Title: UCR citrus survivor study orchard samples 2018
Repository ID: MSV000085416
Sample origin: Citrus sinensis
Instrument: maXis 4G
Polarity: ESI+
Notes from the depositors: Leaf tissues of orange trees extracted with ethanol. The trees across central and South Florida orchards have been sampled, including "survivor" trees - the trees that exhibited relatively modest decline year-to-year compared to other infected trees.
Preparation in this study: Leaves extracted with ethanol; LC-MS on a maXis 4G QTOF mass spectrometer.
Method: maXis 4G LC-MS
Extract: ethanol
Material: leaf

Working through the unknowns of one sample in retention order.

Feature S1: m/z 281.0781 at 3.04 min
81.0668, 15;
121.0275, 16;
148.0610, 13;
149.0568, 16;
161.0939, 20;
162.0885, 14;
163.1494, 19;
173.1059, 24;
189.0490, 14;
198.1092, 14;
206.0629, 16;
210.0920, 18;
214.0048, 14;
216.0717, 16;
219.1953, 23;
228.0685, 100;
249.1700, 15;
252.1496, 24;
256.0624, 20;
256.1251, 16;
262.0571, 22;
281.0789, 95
Small ions: 173.1059 C11H13N2+, 148.0610 C6H6N5+.

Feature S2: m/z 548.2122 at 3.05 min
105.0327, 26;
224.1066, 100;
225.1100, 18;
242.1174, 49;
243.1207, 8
Best ion formula, uncertain: C27H34NO11+. This ion alone may not settle the call. Estimated probability 0.85.
Annotated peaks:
- 242.1174 = C15H16NO2+
- 224.1066 = C15H14NO+
- 105.0327 = C7H5O+

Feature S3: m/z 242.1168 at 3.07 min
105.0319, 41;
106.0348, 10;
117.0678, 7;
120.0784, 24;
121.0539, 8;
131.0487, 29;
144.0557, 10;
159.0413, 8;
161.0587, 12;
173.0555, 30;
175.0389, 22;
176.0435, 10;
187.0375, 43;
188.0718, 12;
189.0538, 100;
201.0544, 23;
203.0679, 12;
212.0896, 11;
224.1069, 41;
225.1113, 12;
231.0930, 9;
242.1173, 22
Composition C15H16NO2+; not identified further. This scan alone may not settle the call. Some main peaks are unassigned, so the spectrum may be mixed.

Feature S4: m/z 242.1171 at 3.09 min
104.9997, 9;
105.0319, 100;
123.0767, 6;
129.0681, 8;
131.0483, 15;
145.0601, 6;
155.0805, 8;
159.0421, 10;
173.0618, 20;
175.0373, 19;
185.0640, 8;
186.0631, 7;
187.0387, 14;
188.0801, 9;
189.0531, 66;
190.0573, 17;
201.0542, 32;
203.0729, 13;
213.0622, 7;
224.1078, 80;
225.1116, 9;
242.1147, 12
Composition C15H16NO2+; not identified further. This scan alone may not settle the call. Some main peaks are unassigned, so the spectrum may be mixed.

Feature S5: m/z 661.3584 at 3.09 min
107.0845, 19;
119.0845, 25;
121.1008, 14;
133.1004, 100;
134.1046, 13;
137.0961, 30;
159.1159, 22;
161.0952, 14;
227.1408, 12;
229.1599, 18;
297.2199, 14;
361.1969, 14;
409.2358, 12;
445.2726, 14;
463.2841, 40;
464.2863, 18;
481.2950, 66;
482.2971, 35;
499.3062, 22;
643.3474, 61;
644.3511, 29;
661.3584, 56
Best ion formula, uncertain: C36H53O11+. Estimated probability 0.82.
Annotated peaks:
- 661.3584 = C36H53O11+ precursor
- 643.3474 = C36H51O10+ loss of H2O
- 463.2841 = C30H39O4+ loss of C6H14O7
- 409.2358 = C26H33O4+
- 297.2199 = C21H29O+
- 227.1408 = C16H19O+
- 161.0952 = C11H13O+
- 159.1159 = C12H15+
- 137.0961 = C9H13O+
- 133.1004 = C10H13+
- 121.1008 = C9H13+
- 119.0845 = C9H11+
- 107.0845 = C8H11+

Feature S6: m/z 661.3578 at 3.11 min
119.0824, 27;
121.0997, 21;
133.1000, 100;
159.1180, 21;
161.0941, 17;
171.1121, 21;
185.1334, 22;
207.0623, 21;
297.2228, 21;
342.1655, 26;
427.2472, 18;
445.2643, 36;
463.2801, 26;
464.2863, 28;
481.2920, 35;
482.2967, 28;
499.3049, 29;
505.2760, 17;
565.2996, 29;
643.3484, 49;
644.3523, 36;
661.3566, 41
Best ion formula, uncertain: C36H53O11+. Estimated probability 0.58.
Annotated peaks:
- 661.3566 = C36H53O11+ precursor
- 644.3523 = C36H52O10+•
- 565.2996 = C30H45O10+ loss of C6H8O
- 505.2760 = C28H41O8+ loss of C8H12O3
- 499.3049 = C30H43O6+ loss of C6H10O5
- 481.2920 = C30H41O5+ loss of C6H12O6
- 463.2801 = C30H39O4+ loss of C6H14O7
- 427.2472 = C26H35O5+
- 342.1655 = C17H26O7+•
- 133.1000 = C10H13+
- 121.0997 = C9H13+

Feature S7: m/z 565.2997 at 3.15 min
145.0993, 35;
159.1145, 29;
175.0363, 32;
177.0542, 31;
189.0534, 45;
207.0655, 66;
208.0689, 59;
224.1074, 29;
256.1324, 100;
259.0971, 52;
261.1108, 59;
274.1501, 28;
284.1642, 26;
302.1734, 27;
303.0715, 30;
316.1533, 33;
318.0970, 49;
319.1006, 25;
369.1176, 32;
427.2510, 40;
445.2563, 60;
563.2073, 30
Not annotated.

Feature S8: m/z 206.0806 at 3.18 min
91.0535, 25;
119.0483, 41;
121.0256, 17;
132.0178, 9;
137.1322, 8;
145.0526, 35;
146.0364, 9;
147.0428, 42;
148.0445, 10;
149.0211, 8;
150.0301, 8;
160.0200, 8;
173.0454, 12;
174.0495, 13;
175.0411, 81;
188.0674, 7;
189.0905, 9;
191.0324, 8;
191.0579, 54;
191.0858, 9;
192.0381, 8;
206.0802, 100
C11H12NO3+; most likely C11H11NO3 as [M+H]+. No structure assigned.

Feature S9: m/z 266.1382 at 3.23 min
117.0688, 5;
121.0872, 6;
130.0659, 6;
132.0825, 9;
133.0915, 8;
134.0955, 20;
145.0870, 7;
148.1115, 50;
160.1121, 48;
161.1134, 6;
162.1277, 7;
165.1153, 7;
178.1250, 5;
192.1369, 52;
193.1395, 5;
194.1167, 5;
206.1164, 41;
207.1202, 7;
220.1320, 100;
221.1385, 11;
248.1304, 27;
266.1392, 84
Precursor loses CH2O2 to 220.1320, C2H4O2 to 206.1164, C2H2O3 to 192.1369, C5H8O4 to 134.0955. Candidate ion formulas, none certain: C14H20NO4+, score 0.94. The first would be C14H19NO4 as [M+H]+. Assuming C14H20NO4+: peaks explained: 220.1320 C13H18NO2+, 206.1164 C12H16NO2+, 194.1167 C11H16NO2+, 192.1369 C12H18NO+, 162.1277 C11H16N+, 160.1121 C11H14N+, 148.1115 C10H14N+, 134.0955 C9H12N+, 117.0688 C9H9+. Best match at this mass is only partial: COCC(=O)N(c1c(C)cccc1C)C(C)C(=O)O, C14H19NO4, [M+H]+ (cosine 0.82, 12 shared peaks).

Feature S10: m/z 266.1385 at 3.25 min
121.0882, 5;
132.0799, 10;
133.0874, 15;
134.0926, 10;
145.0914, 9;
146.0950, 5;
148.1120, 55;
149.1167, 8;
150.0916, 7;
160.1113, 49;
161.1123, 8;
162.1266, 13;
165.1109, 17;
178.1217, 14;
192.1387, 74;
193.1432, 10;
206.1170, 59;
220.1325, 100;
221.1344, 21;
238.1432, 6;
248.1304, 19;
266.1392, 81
Precursor loses CH2O2 to 220.1325, C2H4O2 to 206.1170, C2H2O3 to 192.1387. Small ions: 162.1266 C11H16N+, 160.1113 C11H14N+, 148.1120 C10H14N+, 132.0799 C9H10N+.

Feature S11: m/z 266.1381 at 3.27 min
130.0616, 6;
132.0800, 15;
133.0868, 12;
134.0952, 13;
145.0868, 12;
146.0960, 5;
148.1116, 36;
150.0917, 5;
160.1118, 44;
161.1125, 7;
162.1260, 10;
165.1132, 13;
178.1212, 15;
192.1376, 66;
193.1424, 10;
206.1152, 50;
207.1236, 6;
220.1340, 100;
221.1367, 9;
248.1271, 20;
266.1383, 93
Composition C14H20NO4+; not identified further. Estimated probability 1.00.
Annotated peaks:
- 266.1383 = C14H20NO4+ precursor
- 248.1271 = C14H18NO3+ loss of H2O
- 192.1376 = C12H18NO+ loss of C2H2O3
- 178.1212 = C11H16NO+ loss of C3H4O3
- 165.1132 = C10H15NO+•
- 162.1260 = C11H16N+ loss of C3H4O4
- 160.1118 = C11H14N+ loss of C3H6O4
- 148.1116 = C10H14N+ loss of C4H6O4
- 146.0960 = C10H12N+ loss of C4H8O4
- 134.0952 = C9H12N+ loss of C5H8O4
- 132.0800 = C9H10N+ loss of C5H10O4

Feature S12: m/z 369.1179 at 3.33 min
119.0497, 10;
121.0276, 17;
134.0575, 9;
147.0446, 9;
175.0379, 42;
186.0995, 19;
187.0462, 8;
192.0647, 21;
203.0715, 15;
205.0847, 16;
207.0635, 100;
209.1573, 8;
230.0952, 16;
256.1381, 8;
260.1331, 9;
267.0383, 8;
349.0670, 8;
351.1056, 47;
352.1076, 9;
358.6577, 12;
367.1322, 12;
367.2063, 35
C17H21O9+; most likely C17H20O9 as [M+H]+. No structure assigned. Estimated probability 0.71.
Annotated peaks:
- 351.1056 = C17H19O8+ loss of H2O
- 207.0635 = C11H11O4+ loss of C6H10O5
- 205.0847 = C12H13O3+ loss of C5H8O6
- 175.0379 = C10H7O3+ loss of C7H14O6
- 121.0276 = C7H5O2+

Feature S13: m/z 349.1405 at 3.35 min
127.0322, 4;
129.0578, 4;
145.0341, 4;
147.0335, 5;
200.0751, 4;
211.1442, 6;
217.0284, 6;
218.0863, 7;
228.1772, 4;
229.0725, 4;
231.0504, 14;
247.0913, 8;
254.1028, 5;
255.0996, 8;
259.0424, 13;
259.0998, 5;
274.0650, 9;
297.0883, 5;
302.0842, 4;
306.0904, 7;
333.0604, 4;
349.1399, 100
Unassigned.

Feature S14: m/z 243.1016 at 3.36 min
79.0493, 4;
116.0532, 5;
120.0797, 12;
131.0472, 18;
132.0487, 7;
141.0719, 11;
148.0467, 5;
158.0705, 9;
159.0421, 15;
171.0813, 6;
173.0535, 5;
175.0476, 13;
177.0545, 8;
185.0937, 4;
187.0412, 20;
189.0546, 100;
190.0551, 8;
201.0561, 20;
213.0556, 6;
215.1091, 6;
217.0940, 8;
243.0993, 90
Small ions: 120.0797 C8H10N+. Candidate ion formulas, none certain: C15H15O3+, score 0.13. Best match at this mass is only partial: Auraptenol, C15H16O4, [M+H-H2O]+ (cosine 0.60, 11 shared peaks).

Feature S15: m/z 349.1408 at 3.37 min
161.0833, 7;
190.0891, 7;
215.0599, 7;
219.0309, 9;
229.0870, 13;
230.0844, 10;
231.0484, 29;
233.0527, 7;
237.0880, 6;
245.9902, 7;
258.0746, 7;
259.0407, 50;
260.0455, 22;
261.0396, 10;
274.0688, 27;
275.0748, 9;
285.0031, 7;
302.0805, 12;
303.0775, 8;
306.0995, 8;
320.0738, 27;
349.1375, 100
Best ion formula, uncertain: C20H22NaO4+. This scan alone may not settle the call.

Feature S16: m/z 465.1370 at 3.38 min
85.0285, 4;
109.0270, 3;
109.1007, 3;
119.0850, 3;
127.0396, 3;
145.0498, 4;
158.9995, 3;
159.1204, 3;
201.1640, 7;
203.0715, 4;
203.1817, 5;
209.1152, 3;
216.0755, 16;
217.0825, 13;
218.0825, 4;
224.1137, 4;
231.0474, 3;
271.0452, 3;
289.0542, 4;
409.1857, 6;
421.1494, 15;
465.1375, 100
Small ions: 119.0850 C9H11+, 109.1007 C8H13+, 85.0285 C4H5O2+.

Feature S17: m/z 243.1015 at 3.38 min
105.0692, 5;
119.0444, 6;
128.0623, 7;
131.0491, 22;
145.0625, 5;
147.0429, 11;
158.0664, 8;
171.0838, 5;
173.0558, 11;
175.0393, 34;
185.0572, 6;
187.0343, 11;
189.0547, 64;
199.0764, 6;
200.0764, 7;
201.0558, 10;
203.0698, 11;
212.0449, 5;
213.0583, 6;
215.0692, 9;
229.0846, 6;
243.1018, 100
Precursor loses C2H4 to 215.0692, C5H8 to 175.0393. Small ions: 105.0692 C8H9+.

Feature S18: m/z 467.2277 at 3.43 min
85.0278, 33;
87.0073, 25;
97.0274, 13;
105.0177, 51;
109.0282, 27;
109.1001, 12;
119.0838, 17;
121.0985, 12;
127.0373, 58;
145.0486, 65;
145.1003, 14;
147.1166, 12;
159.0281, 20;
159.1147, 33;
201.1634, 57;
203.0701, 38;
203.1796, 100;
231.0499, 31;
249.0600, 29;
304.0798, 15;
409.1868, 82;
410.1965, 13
Best ion formula, uncertain: C24H35O9+. Estimated probability 0.79.
Annotated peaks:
- 249.0600 = C9H13O8+
- 203.0701 = C12H11O3+
- 201.1634 = C15H21+
- 159.0281 = C6H7O5+
- 147.1166 = C11H15+
- 145.1003 = C11H13+
- 145.0486 = C6H9O4+
- 127.0373 = C6H7O3+
- 109.1001 = C8H13+
- 109.0282 = C6H5O2+
- 105.0177 = C3H5O4+
- 97.0274 = C5H5O2+
- 87.0073 = C3H3O3+
- 85.0278 = C4H5O2+

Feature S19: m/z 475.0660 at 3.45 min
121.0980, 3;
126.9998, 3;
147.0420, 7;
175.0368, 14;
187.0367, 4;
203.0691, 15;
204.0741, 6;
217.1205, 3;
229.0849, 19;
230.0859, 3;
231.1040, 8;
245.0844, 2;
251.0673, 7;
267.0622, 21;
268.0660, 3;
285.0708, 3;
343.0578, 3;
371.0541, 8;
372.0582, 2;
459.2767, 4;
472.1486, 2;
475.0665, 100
Unassigned.

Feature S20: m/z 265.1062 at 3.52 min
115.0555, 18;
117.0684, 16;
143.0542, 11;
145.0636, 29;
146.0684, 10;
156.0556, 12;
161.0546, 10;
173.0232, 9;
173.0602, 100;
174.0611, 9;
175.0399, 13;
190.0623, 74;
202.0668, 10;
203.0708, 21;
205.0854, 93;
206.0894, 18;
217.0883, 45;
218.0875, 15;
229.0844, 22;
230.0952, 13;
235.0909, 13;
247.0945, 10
Composition C14H17O5+; not identified further. This scan alone may not settle the call.

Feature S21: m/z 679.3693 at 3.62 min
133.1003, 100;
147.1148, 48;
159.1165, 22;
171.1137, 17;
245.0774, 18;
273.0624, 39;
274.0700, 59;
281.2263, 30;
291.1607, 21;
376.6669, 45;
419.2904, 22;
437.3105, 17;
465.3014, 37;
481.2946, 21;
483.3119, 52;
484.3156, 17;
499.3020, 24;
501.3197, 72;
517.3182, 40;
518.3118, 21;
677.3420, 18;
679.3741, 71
Small ions: 159.1165 C12H15+, 133.1003 C10H13+.

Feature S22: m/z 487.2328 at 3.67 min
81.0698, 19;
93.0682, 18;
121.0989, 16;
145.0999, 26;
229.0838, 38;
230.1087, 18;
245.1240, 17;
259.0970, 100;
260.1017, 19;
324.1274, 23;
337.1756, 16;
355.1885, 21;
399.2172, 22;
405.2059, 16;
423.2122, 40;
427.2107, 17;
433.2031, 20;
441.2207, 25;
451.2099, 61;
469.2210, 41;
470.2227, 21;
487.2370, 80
Precursor loses H2O to 469.2210, 2 H2O to 451.2099, C2H4O2 to 427.2107, C5H8O4 to 355.1885. Small ions: 145.0999 C11H13+, 81.0698 C6H9+.
